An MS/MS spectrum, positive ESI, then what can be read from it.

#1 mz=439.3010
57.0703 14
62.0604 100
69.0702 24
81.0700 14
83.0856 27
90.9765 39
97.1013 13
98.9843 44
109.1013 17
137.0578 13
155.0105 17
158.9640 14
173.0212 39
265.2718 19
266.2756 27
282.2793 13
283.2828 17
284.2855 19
By mass alone: 109.1013 C8H13+, 97.1013 C7H13+, 83.0856 C6H11+, 81.0700 C6H9+, 69.0702 C5H9+, 62.0604 C2H8NO+, 57.0703 C4H9+. Eluted at 301 s.

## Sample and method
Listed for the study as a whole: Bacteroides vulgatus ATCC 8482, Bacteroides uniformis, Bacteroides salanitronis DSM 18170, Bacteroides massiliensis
Instrument: Q Exactive
Preparation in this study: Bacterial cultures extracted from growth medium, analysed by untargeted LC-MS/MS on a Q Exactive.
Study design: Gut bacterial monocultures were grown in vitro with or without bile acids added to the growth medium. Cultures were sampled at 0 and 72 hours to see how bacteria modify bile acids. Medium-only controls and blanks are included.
Treatment: bile acids added
Time: 72 h
Material: bacterial culture
Strain: Fusobacterium mortiferum
Dataset: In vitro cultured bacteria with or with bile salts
Tags: Bile acids, Mono-culture
MassIVE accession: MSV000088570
